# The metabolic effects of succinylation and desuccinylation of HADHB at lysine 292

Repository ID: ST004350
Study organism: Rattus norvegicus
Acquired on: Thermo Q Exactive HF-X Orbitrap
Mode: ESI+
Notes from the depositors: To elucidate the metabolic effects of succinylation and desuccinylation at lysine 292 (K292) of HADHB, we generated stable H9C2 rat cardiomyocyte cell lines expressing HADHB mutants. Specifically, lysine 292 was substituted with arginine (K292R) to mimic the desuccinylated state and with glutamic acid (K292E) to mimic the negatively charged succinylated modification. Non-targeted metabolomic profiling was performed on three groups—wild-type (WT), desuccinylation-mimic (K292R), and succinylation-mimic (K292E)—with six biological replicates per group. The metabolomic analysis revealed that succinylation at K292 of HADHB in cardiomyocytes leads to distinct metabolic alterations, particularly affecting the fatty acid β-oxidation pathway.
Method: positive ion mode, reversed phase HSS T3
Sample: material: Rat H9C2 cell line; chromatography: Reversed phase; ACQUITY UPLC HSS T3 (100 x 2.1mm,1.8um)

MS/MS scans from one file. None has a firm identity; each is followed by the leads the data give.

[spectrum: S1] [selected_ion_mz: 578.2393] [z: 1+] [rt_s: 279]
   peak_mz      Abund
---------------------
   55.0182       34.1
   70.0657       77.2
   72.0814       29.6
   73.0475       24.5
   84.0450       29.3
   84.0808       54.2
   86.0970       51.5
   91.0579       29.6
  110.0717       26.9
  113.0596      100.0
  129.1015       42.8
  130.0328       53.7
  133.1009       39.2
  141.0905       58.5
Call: Small ions: 110.0717 C5H8N3+, 86.0970 C5H12N+, 84.0808 C5H10N+, 84.0450 C4H6NO+, 72.0814 C4H10N+, 70.0657 C4H8N+, 55.0182 C3H3O+. Commonly read as 110.0717 (histidine immonium), 86.0970 (leucine or isoleucine immonium), 84.0808 (lysine or pipecolate immonium), though other structures fit.

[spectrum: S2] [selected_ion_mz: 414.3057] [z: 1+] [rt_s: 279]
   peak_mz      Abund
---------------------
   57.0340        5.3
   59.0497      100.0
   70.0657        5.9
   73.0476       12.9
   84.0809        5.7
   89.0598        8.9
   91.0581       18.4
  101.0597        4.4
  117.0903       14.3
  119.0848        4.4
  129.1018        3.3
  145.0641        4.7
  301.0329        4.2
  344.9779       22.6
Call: Small ions: 89.0598 C4H9O2+, 84.0809 C5H10N+, 70.0657 C4H8N+, 59.0497 C3H7O+, 57.0340 C3H5O+.

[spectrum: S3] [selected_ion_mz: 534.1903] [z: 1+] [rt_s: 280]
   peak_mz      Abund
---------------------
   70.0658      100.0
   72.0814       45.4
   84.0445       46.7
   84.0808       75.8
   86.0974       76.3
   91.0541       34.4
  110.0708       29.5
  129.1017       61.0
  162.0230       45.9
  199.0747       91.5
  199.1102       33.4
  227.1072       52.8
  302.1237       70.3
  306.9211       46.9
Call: Small ions: 91.0541 C7H7+, 86.0974 C5H12N+, 84.0808 C5H10N+, 84.0445 C4H6NO+, 72.0814 C4H10N+, 70.0658 C4H8N+. Commonly read as 91.0541 (benzyl or tropylium), 84.0808 (lysine or pipecolate immonium), 84.0445 (glutamate or glutamine fragment), though other structures fit.
